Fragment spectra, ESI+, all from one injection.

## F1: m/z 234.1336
strong (>30%): 104.0709 [C4H10NO2+]
medium (5-30%): 72.0450 [C3H6NO+] 85.0653 [C5H9O+] 88.0398 [C3H6NO2+] 130.0498 [C5H8NO3+] 184.0966 [C9H14NO3+ (CH6O2 lost)] 188.0738 202.1071 [C9H16NO4+ (CH4O lost)] 216.1227 [C10H18NO4+ (H2O lost)] 234.1327 [C10H20NO5+ precursor]
weak (<5%): 57.0707 58.9957 59.0499 67.0549 69.0706 70.0294 75.0446 84.0813 [C5H10N+] 86.9904 87.0446 90.0556 95.0495 98.0240 103.0757 113.0598 114.0551 116.0344 124.0758 [C7H10NO+] 130.0867 131.0700 142.0685 142.0858 166.0860 174.1123 198.1121 [C10H16NO3+ (2 H2O lost)]
Call: [M+H]+ of C10H19NO5; best candidate, uncertain: Methyl pantothenate, COC(=O)CCNC(=O)C(O)C(C)(C)CO. Class: Carboxylic acids and derivatives. Elutes at 5.0 min.
Ranked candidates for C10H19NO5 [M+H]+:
  Methyl pantothenate, COC(=O)CCNC(=O)C(O)C(C)(C)CO (0.64)
  something else (0.36)

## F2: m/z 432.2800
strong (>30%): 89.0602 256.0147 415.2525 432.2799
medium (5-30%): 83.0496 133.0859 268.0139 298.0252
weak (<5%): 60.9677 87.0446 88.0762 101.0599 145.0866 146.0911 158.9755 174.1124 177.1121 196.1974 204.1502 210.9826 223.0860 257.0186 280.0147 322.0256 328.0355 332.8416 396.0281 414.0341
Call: Ion formula probably C18H42NO10+. Elutes at 5.0 min.

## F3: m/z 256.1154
strong (>30%): 256.1151 [C10H19NNaO5+ precursor]
medium (5-30%): 57.0707 [C4H9+] 88.0762 [C4H10NO+]
weak (<5%): 55.0548 [C4H7+] 69.0703 [C5H9+] 71.0861 [C5H11+] 74.0605 [C3H8NO+] 81.0703 [C6H9+] 83.0863 [C6H11+] 85.0289 [C4H5O2+] 102.0917 [C5H12NO+] 105.0697 [C8H9+] 112.0512 129.9158 144.1249 212.8891 238.1050 [C10H17NNaO4+ (H2O lost)]
Call: [M+Na]+ of C10H19NO5; best candidate, uncertain: Methyl pantothenate, COC(=O)CCNC(=O)C(O)C(C)(C)CO. Class: Carboxylic acids and derivatives. Another ion of the same compound would help confirm this. Elutes at 5.0 min.

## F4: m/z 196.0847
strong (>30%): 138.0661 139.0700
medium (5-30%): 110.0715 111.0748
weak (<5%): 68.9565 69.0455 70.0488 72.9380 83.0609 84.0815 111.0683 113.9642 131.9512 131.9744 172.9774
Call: Small ions: 138.0661 C6H8N3O+, 110.0715 C5H8N3+. Elutes at 5.0 min.

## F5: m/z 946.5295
strong (>30%): 101.0602 [C5H9O2+] 174.1124 [C8H16NO3+] 946.5289 [C46H80N3O15S+ precursor]
medium (5-30%): 58.0660 [C3H8N+] 83.0497 [C5H7O+] 88.0762 [C4H10NO+] 98.0969 [C6H12N+] 116.0711 [C5H10NO2+] 142.1225 [C8H16NO+] 145.0859 [C7H13O3+] 156.1017 [C8H14NO2+]
weak (<5%): 55.0550 [C4H7+] 67.8939 70.0658 [C4H8N+] 72.0816 73.0527 81.0702 [C6H9+] 84.0812 [C5H10N+] 85.0289 [C4H5O2+] 87.0444 [C4H7O2+] 95.0861 97.0654 99.0812 100.0761 [C5H10NO+] 105.0704 114.0916 [C6H12NO+] 115.0991 127.0754 [C7H11O2+] 132.1020 [C6H14NO2+] 160.1335 [C8H18NO2+] 232.1559 392.2433 537.9314 868.5497 902.5410 944.6642
Call: Ion formula probably C46H80N3O15S+. Elutes at 5.0 min.
Ranked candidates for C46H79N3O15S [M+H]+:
  COC1C(O)CC(=O)OC(C)CC=CC=CC(OC2CCC(N(C)C)C(C)O2)C(C)CC(CC2NC(C(=O)O)CS2)C1OC1OC(C)C(OC2CC(C)(O)C(O)C(C)O2)C(N(C)C)C1O (0.29)
  something else (0.71)

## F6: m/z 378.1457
strong (>30%): 378.1453 [C18H21FN3O5+ precursor]
medium (5-30%): 70.0658 [C4H8N+] 232.0768 247.0871 [C16H11N2O+] 254.1047 316.1460 [C17H19FN3O2+ (CH2O3 lost)] 317.1527 332.1399 361.1421
weak (<5%): 57.0580 71.0737 96.9473 233.0849 240.0897 245.0717 [C16H9N2O+] 246.0789 247.0630 253.0966 260.0952 [C17H12N2O+•] 261.1023 [C17H13N2O+] 269.0906 273.1032 [C15H14FN2O2+] 274.1107 275.1187 276.0657 289.1244 [C17H18FO3+ (CH3N3O2 lost)] 296.1386 297.1467 298.0961 301.1205 [C13H18FN2O5+ (C5H3N lost)] 302.1306 [C16H17FN3O2+ (C2H4O3 lost)] 304.1078 304.1440 318.0993 319.1088 [C16H16FN2O4+ (C2H5NO lost)] 360.1349
Call: Likely Levofloxacin N-oxide, CC1COc2c(N3CC[N+](C)([O-])CC3)c(F)cc3c(=O)c(C(=O)O)cn1c23 (C18H20FN3O5, [M+H]+). Class: Quinolines and derivatives. Elutes at 5.0 min.
Ranked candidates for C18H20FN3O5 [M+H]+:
  Levofloxacin N-oxide, CC1COc2c(N3CC[N+](C)([O-])CC3)c(F)cc3c(=O)c(C(=O)O)cn1c23 (0.83)
  CC1COc2c(N3CCN(C)CC3)c(F)cc3c2[N+]1([O-])C=C(C(=O)O)C3=O (0.05)
  something else (0.12)

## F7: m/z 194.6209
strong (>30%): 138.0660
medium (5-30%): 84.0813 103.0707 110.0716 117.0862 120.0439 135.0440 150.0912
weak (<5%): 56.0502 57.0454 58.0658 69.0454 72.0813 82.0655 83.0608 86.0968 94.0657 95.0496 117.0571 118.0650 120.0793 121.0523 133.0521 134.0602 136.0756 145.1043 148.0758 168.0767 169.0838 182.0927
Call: No annotation. Elutes at 5.1 min.

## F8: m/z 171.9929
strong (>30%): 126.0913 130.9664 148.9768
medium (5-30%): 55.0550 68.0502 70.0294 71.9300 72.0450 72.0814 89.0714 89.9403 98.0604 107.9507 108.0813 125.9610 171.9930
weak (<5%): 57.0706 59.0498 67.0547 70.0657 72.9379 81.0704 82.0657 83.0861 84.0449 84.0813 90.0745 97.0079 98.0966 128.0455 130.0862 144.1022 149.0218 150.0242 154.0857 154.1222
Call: Likely iron adduct ion: FeC4H8N2O2+. Elutes at 5.1 min.

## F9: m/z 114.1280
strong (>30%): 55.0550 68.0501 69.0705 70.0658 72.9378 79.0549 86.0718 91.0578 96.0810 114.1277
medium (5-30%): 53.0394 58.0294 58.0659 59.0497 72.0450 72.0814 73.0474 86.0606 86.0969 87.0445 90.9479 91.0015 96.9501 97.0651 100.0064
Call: Ion formula probably C7H16N+. Elutes at 5.1 min.

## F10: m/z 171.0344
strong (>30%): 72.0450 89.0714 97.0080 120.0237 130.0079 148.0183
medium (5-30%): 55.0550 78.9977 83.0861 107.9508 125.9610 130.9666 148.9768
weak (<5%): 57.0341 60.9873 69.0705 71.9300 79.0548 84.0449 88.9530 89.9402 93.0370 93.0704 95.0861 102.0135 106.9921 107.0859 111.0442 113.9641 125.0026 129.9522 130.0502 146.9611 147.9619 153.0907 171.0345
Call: No confident match or formula. Elutes at 5.1 min.

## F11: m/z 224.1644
strong (>30%): 178.1589 [C12H20N+ (CH2O2 lost)] 224.1641 [C13H22NO2+ precursor]
medium (5-30%): 93.0703 [C7H9+] 110.0966 [C7H12N+] 153.9593 155.9746 159.9691 165.0543 177.9563 200.9722
weak (<5%): 58.0658 59.0498 [C3H7O+] 69.0706 [C5H9+] 73.0290 74.0241 79.0547 [C6H7+] 84.9382 91.0548 96.9519 102.9485 109.0887 113.9639 114.9484 121.0648 [C8H9O+] 122.0966 [C8H12N+] 131.9741 132.9585 136.0063 137.9638 141.9584 152.0706 [C8H10NO2+ (C5H12 lost)] 156.9822 159.9462 172.0465 178.9903 182.0451
Call: Likely formula C13H21NO2 ([M+H]+, ion C13H22NO2+). Class: Carboxylic acids and derivatives. Elutes at 5.1 min.

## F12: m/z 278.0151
strong (>30%): 108.0447 [C6H6NO+] 156.0475 [C7H10NOS+] 198.0582 [C9H12NO2S+ (SO3 lost)]
medium (5-30%): 109.0525 [C6H7NO+•] 150.0547 [C8H8NO2+] 151.0626 213.9224 278.0144 [C9H12NO5S2+ precursor]
weak (<5%): 54.0122 55.9352 63.8932 68.9926 126.0119 141.0243 183.9122 201.9221 225.1122 231.9330 236.9381 243.1215 247.0624
Call: [M+H]+ of C9H11NO5S2; best candidate, uncertain: 3-(methylthio)acetaminophen sulfate, CSc1cc(NC(C)=O)ccc1OS(=O)(=O)O. Class: Organic sulfuric acids and derivatives. Elutes at 5.1 min.
Ranked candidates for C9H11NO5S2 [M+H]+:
  3-(methylthio)acetaminophen sulfate, CSc1cc(NC(C)=O)ccc1OS(=O)(=O)O (0.58)
  something else (0.42)

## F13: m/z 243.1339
strong (>30%): 69.0706 [C5H9+] 84.0449 [C4H6NO+] 86.0969 [C5H12N+] 129.0658 [C5H9N2O2+] 130.0498 [C5H8NO3+] 197.1284 [C10H17N2O2+ (CH2O2 lost)] 243.1344 [C11H19N2O4+ precursor]
medium (5-30%): 83.0609 [C4H7N2+] 95.0860 [C7H11+] 97.0652 [C6H9O+] 101.0713 [C4H9N2O+] 114.0916 [C6H12NO+] 132.1018 [C6H14NO2+] 147.0763 [C5H11N2O3+ (C6H8O lost)] 226.1071 [C11H16NO4+ (NH3 lost)]
weak (<5%): 56.0502 58.0658 67.0549 83.0863 85.9669 90.0990 91.0546 [C7H7+] 93.0372 97.1017 105.0700 109.1015 119.0855 [C9H11+] 121.1017 125.0596 151.8735 157.9165 169.1340 198.1132 225.1249
Call: Likely formula C11H18N2O4 ([M+H]+, ion C11H19N2O4+). Class: Carboxylic acids and derivatives. Elutes at 5.1 min.

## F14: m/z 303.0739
strong (>30%): 303.0741 [C13H16KN2O4+ precursor]
medium (5-30%): 81.0705 [C6H9+] 130.0497 [C5H8NO3+ (*C(CCC(N)=O)C(=O)O)] 147.0765 [C5H11N2O3+ (*NC(CCC(N)=O)C(=O)O)] 194.8227 218.1740
Call: Likely Phenylacetylglutamine, NC(=O)CCC(NC(=O)Cc1ccccc1)C(=O)O (C13H16N2O4, [M+K]+). Class: Carboxylic acids and derivatives. Another ion of the same compound would help confirm this. Elutes at 5.1 min.

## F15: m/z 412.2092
strong (>30%): 86.0969 [C5H12N+] 104.1073 [C5H14NO+] 184.0732 [C5H15NO4P+] 412.2086 [C17H35NO8P+ precursor]
medium (5-30%): 60.0815 [C3H10N+] 67.0549 [C5H7+] 109.1015 [C8H13+] 124.9998 [C2H6O4P+]
weak (<5%): 58.0660 67.8935 71.0736 98.9846 173.1169 229.1433 394.1990
Call: Tentatively the lipid LPC 9:1;O (C17H34NO8P, [M+H]+). Elutes at 5.1 min.

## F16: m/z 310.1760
strong (>30%): 130.0499 [C5H8NO3+] 265.1179
medium (5-30%): 57.0707 [C4H9+] 71.0859 [C5H11+] 72.9378 81.0340 [C5H5O+] 83.0609 [C4H7N2+] 84.0449 [C4H6NO+] 91.0549 [C7H7+] 129.0661 [C5H9N2O2+] 136.0757 [C8H10NO+] 147.0762 [C5H11N2O3+] 198.9698 208.0052 239.2373 248.0931 269.9532 287.9607
weak (<5%): 55.0551 [C4H7+] 72.0449 109.8467 146.9330 246.0762
Call: Likely formula C15H20N2O4 ([M+NH4]+, ion C15H24N3O4+). Class: Carboxylic acids and derivatives. Elutes at 5.1 min.
Ranked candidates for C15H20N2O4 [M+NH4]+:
  Phenyl-butyryl-glutamine, NC(=O)CCC(NC(=O)CCCc1ccccc1)C(=O)O (0.14)
  something else (0.86)

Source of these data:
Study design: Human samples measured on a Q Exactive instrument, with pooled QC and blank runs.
Run type: pooled QC
Method: Q Exactive
Data set: data grenoble-08-06-2020-blabla
Tags: chu
